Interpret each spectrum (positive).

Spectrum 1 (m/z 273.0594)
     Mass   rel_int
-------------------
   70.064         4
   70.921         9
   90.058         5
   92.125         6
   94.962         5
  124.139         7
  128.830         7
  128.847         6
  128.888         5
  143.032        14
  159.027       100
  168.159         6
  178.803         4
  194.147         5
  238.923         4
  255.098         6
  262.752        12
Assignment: Likely formula C10H10N4O4 ([M+Na]+, ion C10H10N4NaO4+). Another ion of the same compound would help confirm this. Estimated probability 0.81. Retention 2.3 min.
Peak formulas, by exact mass: m/z 159.027 C5H4N4NaO+

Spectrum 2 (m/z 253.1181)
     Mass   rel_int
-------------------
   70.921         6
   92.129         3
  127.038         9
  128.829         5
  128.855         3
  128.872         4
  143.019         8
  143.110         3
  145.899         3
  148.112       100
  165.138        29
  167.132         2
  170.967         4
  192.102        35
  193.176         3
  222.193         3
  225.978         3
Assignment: Formula candidates: C12H17N2O4+, score 0.53. Top candidate: [M+H]+ of C12H16N2O4. If C12H17N2O4+: peaks explained: 192.102 C11H14NO2+, 165.138 C10H17N2+, 148.112 C10H14N+, 127.038 C6H7O3+. Retention 3.1 min.

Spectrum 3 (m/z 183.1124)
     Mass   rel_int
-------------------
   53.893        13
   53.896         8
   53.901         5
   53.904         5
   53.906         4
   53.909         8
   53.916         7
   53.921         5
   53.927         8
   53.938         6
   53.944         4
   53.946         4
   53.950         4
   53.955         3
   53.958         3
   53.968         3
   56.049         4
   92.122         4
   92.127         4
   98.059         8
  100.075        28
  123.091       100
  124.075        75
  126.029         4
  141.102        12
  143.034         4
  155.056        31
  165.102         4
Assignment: Likely formula C9H14N2O2 ([M+H]+, ion C9H15N2O2+). A better scan would help confirm this. Estimated probability 0.76. Retention 1.7 min.
Peak formulas, by exact mass: m/z 56.049 C3H6N+; m/z 98.059 C5H8NO+ (loss of C4H7NO); m/z 100.075 C5H10NO+ (loss of C4H5NO); m/z 123.091 C7H11N2+ (loss of C2H4O2); m/z 124.075 C7H10NO+ (loss of C2H5NO); m/z 141.102 C7H13N2O+ (loss of C2H2O)

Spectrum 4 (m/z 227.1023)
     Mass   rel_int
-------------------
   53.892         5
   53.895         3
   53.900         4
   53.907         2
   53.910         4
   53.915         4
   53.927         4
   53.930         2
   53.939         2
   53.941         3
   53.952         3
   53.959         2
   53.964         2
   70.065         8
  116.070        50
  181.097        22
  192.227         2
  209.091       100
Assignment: Likely formula C10H14N2O4 ([M+H]+, ion C10H15N2O4+). Class: Carboxylic acids and derivatives. A better scan would help confirm this. Estimated probability 0.86. Retention 2.4 min.
Peak formulas, by exact mass: m/z 70.065 C4H8N+; m/z 116.070 C5H10NO2+; m/z 181.097 C9H13N2O2+ (loss of CH2O2); m/z 209.091 C10H13N2O3+ (loss of H2O)

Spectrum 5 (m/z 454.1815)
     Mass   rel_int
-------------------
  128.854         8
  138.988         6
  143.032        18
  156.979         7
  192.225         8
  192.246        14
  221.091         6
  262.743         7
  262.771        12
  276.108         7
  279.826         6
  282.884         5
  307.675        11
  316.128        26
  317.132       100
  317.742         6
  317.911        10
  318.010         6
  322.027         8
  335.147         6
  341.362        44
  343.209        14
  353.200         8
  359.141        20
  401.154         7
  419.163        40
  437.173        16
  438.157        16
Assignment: Ion formula probably C20H28N3O9+. A better scan would help confirm this. Some main peaks are unassigned, so the spectrum may be mixed. Retention 1.6 min.

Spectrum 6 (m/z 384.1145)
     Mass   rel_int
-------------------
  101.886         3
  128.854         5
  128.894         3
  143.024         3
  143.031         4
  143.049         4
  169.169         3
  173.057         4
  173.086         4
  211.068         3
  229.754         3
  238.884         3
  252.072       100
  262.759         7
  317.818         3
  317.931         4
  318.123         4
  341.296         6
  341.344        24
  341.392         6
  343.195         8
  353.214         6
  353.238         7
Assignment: [M+H]+ of C14H17N5O8, probably S-N6-succinyladenosine, O=C(O)CC(Nc1ncnc2c1ncn2C1OC(CO)C(O)C1O)C(=O)O. Estimated probability 0.81. Retention 3.0 min.
Structure candidates for C14H17N5O8 [M+H]+, most likely first: S-N6-succinyladenosine, O=C(O)CC(Nc1ncnc2c1ncn2C1OC(CO)C(O)C1O)C(=O)O: 0.81; other: 0.19
Peak formulas, by exact mass: m/z 143.049 C10H7O+; m/z 252.072 C9H10N5O4+

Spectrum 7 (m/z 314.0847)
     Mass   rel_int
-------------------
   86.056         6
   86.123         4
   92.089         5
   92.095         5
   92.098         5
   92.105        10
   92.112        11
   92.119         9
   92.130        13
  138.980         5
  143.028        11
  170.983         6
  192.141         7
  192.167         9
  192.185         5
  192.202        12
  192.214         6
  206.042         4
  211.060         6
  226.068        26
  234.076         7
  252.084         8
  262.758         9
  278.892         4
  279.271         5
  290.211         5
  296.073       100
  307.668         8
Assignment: Likely formula C11H17NO8 ([M+Na]+, ion C11H17NNaO8+). Estimated probability 0.75. Retention 1.1 min.
Peak formulas, by exact mass: m/z 206.042 C8H9NNaO4+; m/z 211.060 C10H11O5+; m/z 226.068 C8H13NNaO5+ (loss of C3H4O3); m/z 252.084 C10H15NNaO5+ (loss of CH2O3); m/z 296.073 C11H15NNaO7+ (loss of H2O)

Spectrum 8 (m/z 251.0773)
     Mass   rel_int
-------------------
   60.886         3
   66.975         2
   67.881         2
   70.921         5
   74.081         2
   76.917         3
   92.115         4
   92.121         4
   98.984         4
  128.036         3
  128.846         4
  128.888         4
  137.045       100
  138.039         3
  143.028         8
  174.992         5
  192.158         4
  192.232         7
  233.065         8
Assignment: Composition C10H11N4O4+; not identified further. A better scan would help confirm this. Estimated probability 0.92. Retention 2.3 min.
Structure candidates for C10H12N4O5 [M+H-H2O]+, most likely first: Inosine, O=c1nc[nH]c2c1ncn2C1OC(CO)C(O)C1O: 0.30; other: 0.70
Peak formulas, by exact mass: m/z 137.045 C5H5N4O+

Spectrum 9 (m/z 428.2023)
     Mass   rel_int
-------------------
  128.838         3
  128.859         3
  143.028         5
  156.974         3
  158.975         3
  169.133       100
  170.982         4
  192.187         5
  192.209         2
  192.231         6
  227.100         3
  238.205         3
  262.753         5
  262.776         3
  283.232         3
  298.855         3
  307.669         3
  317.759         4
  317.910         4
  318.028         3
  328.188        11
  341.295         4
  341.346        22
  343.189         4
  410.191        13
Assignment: Losses from the precursor: H2O to 410.191. Formula candidates: C19H30N3O8+, score 0.23. Retention 1.7 min.

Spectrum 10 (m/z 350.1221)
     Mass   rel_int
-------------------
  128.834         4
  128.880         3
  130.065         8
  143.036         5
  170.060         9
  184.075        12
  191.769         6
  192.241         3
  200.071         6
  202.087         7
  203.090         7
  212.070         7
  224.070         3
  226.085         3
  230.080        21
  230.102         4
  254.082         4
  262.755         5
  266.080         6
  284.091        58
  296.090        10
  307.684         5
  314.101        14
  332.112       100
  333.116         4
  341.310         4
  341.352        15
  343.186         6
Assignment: Ion formula probably C17H20NO7+. A better scan would help confirm this. Estimated probability 0.82. Retention 1.9 min.
Peak formulas, by exact mass: m/z 130.065 C9H8N+; m/z 170.060 C11H8NO+; m/z 184.075 C12H10NO+; m/z 200.071 C12H10NO2+; m/z 202.087 C12H12NO2+; m/z 212.070 C13H10NO2+; m/z 230.080 C13H12NO3+; m/z 230.102 C10H16NO5+; m/z 266.080 C16H12NO3+ (loss of CH8O4); m/z 284.091 C16H14NO4+ (loss of CH6O3); m/z 314.101 C17H16NO5+ (loss of 2 H2O); m/z 332.112 C17H18NO6+ (loss of H2O)

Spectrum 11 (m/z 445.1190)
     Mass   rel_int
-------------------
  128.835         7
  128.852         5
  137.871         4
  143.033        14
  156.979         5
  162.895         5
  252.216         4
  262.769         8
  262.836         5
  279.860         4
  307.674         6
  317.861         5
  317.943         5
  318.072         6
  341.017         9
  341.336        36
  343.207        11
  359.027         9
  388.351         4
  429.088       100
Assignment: Likely siloxane background ion. A better scan would help confirm this. Estimated probability 0.93. Retention 3.0 min.

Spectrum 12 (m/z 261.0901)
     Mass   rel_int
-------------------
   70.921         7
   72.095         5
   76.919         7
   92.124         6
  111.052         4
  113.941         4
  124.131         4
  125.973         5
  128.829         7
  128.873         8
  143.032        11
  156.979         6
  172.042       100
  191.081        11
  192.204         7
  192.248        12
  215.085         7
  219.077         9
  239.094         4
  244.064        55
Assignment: Likely formula C10H16N2O4S ([M+H]+, ion C10H17N2O4S+). Estimated probability 0.75. Retention 2.0 min.
Peak formulas, by exact mass: m/z 172.042 C7H10NO2S+ (loss of C3H7NO2); m/z 191.081 C10H11N2O2+ (loss of H6O2S); m/z 215.085 C9H15N2O2S+ (loss of CH2O2); m/z 244.064 C10H14NO4S+ (loss of NH3)

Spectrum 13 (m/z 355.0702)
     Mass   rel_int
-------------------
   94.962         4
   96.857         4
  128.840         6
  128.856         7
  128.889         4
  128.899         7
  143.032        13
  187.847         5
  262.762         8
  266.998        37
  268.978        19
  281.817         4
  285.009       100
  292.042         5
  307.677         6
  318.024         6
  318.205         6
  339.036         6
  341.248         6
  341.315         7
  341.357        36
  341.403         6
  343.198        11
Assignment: Likely siloxane background ion. A better scan would help confirm this. Estimated probability 0.93. Retention 2.7 min.

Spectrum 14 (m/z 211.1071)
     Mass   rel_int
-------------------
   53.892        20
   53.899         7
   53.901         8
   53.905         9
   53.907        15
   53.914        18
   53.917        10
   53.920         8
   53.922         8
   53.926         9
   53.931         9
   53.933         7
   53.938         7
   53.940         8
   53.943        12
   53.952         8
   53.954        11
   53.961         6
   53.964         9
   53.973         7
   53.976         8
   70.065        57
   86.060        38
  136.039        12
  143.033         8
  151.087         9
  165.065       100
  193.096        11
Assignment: Likely formula C10H14N2O3 ([M+H]+, ion C10H15N2O3+). A better scan would help confirm this. Estimated probability 0.81. Retention 2.0 min.
Peak formulas, by exact mass: m/z 70.065 C4H8N+; m/z 86.060 C4H8NO+; m/z 136.039 C7H6NO2+ (loss of C3H9NO); m/z 151.087 C8H11N2O+ (loss of C2H4O2); m/z 165.065 C8H9N2O2+ (loss of C2H6O); m/z 193.096 C10H13N2O2+ (loss of H2O)

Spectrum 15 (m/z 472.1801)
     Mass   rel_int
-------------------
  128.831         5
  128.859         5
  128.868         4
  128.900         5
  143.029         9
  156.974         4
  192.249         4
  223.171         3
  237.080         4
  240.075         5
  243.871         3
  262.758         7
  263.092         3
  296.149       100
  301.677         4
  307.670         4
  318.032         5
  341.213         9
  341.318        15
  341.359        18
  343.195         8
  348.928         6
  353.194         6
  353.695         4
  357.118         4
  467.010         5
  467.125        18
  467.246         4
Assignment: Ion formula probably C21H30NO11+. A better scan would help confirm this. Estimated probability 0.73. Retention 2.6 min.
Peak formulas, by exact mass: m/z 296.149 C15H22NO5+; m/z 353.194 C19H29O6+

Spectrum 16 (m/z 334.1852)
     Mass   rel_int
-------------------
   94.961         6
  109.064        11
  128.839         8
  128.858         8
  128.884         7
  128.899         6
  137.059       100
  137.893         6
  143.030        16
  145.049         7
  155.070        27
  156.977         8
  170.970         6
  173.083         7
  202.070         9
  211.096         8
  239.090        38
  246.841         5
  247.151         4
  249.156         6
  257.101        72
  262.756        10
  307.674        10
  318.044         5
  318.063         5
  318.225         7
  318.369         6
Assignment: Ion formula probably C15H28NO7+. Estimated probability 0.73. Retention 3.0 min.
Peak formulas, by exact mass: m/z 109.064 C7H9O+; m/z 137.059 C8H9O2+; m/z 145.049 C6H9O4+; m/z 155.070 C8H11O3+; m/z 202.070 C8H12NO5+; m/z 239.090 C12H15O5+ (loss of C3H13NO2); m/z 257.101 C12H17O6+ (loss of C3H11NO)

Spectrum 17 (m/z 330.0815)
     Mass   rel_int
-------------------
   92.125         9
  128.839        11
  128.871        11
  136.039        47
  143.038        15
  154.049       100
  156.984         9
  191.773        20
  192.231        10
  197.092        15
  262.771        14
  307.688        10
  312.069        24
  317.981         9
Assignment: Composition C13H16NO9+; not identified further. A better scan would help confirm this. Estimated probability 0.94. Retention 2.2 min.
Peak formulas, by exact mass: m/z 136.039 C7H6NO2+; m/z 154.049 C7H8NO3+

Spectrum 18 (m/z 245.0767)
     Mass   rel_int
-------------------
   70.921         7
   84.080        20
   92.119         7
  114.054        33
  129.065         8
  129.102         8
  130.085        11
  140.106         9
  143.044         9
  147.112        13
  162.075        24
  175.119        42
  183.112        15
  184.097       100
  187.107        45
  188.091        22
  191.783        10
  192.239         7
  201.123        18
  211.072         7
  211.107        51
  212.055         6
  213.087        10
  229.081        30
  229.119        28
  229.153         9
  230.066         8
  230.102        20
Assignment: Composition C9H13N2O6+; not identified further. A better scan would help confirm this. Some main peaks are unassigned, so the spectrum may be mixed. Retention 1.3 min.

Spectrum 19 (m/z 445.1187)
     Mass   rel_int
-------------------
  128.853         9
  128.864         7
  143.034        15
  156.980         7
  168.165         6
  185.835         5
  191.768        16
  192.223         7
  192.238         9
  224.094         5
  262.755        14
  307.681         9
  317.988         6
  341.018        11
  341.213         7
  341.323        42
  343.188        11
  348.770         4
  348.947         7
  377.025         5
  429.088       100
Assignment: Likely siloxane background ion. A better scan would help confirm this. Estimated probability 0.93. Retention 2.2 min.

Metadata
Organism: Homo sapiens
Mass spectrometer: LTQ Orbitrap
Treatment: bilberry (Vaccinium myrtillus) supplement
Method: positive ionization, DDA, LTQ Orbitrap
Time: 360 min
Material: urine
Title: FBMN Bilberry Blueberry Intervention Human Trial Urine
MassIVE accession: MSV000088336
